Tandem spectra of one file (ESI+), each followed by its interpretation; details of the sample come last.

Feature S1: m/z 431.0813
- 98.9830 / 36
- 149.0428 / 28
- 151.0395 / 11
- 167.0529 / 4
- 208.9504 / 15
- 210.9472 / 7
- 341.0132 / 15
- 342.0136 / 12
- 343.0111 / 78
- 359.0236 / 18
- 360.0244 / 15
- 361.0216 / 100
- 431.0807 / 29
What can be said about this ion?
Reads as inorganic or metal-containing ion. This scan alone may not settle the call. Confidence 0.56. tR 50.9 min.

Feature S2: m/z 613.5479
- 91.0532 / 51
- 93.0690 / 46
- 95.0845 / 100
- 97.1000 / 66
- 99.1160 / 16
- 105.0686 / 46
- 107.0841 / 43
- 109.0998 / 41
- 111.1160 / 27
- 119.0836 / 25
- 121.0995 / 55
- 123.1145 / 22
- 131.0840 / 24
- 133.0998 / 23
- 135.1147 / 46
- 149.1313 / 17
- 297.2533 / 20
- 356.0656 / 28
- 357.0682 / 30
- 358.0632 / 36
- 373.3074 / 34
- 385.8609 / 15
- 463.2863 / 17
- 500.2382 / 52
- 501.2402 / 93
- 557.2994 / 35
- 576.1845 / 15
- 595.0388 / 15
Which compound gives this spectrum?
By mass alone: 111.1160 C8H15+, 99.1160 C7H15+, 93.0690 C7H9+. tR 51.4 min.

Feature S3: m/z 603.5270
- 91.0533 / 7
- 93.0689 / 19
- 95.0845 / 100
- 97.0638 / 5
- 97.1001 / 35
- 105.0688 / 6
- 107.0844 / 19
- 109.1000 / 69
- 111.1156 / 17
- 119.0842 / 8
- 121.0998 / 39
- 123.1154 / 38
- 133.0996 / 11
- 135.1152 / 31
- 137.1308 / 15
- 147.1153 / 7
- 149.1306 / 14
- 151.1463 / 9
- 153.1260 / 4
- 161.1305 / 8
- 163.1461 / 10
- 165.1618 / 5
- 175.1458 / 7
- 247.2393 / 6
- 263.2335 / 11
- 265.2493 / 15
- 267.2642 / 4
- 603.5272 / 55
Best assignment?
Ion formula probably C39H69O4+. The selected precursor is its M+2 isotope peak. tR 52.5 min.

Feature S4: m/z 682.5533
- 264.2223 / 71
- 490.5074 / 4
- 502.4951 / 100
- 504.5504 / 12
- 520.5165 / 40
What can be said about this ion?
Reads as inorganic or metal-containing ion. This scan alone may not settle the call. Confidence 0.78. tR 52.6 min.

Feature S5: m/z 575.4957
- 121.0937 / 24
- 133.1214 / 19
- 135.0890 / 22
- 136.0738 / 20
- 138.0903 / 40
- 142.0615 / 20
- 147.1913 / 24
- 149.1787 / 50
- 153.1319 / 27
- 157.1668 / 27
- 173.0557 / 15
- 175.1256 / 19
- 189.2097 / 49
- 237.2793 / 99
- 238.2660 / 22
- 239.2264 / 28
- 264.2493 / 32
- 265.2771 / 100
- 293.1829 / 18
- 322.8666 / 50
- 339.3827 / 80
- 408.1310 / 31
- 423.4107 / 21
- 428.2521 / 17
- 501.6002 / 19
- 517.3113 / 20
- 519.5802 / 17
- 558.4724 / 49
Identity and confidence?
By mass alone: 173.0557 C6H9N2O4+, 133.1214 C7H17O2+. tR 53.9 min.

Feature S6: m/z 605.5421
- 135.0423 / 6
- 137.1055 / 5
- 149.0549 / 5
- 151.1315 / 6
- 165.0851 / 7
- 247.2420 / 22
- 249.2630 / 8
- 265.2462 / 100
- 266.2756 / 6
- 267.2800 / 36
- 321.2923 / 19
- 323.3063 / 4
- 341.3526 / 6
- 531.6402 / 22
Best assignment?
Ion formula probably C39H71O4+. The selected precursor is its M+2 isotope peak. tR 54.9 min.

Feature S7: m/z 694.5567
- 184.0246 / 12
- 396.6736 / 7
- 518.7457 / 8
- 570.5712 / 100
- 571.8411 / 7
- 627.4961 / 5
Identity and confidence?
Reads as inorganic or metal-containing ion. Confidence 0.65. tR 55.5 min.

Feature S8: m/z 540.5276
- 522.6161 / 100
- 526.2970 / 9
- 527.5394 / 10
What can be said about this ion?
Reads as inorganic or metal-containing ion. Confidence 0.65. tR 57.2 min.

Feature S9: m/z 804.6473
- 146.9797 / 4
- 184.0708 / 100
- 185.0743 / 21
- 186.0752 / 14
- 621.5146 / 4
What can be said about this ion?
Ion formula C45H91NO8P+; adduct and structure open. tR 57.8 min.

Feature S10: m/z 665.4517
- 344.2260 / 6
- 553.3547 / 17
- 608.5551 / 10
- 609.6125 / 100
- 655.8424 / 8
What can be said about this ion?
Ion formula probably C42H64O4P+. The selected precursor is its M+2 isotope peak. tR 59.1 min.

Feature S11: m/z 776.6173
- 183.9912 / 14 <C7H5O4P+•>
- 185.0981 / 8
- 414.2871 / 20
- 653.6144 / 23
- 716.1671 / 4
- 733.6010 / 100
- 734.6862 / 5
Identity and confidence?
Ion C43H87NO8P+, likely [M+H]+ of C43H86NO8P; structure open. Class: Glycerophospholipids. This scan alone may not settle the call. Confidence 0.89. tR 59.7 min.

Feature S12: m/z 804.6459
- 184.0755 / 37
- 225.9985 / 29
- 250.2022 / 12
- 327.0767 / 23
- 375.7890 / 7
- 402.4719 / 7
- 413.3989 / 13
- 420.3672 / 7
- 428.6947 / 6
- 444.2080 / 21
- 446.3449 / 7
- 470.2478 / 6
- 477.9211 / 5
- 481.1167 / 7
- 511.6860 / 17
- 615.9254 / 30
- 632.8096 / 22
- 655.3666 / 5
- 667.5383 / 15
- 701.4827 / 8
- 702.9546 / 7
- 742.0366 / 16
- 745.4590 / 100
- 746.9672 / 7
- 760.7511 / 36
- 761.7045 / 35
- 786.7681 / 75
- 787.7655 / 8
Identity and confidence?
Ion formula probably C45H91NO8P+. Some main peaks are unassigned, so the spectrum may be mixed. tR 59.9 min.

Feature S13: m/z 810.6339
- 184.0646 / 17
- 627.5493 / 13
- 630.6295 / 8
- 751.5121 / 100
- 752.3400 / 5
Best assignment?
Ion formula C47H89NO7P+; adduct and structure open. This scan alone may not settle the call. Some main peaks are unassigned, so the spectrum may be mixed. tR 60.3 min.

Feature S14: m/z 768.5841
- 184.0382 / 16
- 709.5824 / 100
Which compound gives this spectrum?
Ion formula probably C42H84NNaO7P+. This scan alone may not settle the call. tR 60.7 min.

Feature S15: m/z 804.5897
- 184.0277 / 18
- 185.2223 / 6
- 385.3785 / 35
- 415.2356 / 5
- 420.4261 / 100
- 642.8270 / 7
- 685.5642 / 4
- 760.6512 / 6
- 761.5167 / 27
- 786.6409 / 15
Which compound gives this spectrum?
Ion formula C47H83NO7P+; adduct and structure open. This scan alone may not settle the call. Some main peaks are unassigned, so the spectrum may be mixed. tR 60.9 min.

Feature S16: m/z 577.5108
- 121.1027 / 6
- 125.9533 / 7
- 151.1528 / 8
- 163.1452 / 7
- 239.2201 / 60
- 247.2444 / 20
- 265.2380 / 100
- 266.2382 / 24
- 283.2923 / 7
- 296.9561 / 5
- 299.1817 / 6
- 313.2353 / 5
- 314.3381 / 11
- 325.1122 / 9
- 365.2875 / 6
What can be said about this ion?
No annotation. tR 61.4 min.

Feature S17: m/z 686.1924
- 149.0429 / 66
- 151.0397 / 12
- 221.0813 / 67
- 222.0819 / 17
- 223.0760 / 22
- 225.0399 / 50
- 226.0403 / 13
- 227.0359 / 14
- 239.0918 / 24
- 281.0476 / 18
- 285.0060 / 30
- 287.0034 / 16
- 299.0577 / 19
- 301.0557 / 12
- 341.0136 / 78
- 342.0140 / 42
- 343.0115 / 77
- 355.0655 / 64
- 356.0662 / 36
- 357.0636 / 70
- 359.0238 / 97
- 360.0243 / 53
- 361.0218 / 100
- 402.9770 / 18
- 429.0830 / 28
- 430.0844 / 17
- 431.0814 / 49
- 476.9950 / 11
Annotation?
Reads as siloxane background ion. Confidence 0.95. tR 61.4 min.

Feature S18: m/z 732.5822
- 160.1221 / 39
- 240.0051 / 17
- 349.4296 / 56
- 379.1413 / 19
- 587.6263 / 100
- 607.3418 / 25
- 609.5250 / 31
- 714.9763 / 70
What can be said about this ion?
Ion formula probably C41H81NO7P+. The selected precursor is its M+2 isotope peak. tR 61.8 min.

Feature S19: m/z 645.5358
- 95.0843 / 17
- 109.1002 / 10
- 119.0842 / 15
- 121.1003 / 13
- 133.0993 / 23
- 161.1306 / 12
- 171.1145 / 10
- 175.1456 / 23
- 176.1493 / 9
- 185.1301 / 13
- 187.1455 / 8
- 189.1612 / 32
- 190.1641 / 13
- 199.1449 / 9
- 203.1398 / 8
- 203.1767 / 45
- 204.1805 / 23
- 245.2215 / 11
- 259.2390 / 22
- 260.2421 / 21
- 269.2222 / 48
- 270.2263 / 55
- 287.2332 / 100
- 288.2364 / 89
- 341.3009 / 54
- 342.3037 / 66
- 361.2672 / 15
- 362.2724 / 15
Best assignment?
By mass alone: 121.1003 C9H13+. tR 62.0 min.

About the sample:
Source: Homo sapiens
Acquired on: LTQ Orbitrap Velos
Treatment: mock infection
Strain: Calu-3
Material: cultured lung cells, lipid extract
Time: 7 h
Extract: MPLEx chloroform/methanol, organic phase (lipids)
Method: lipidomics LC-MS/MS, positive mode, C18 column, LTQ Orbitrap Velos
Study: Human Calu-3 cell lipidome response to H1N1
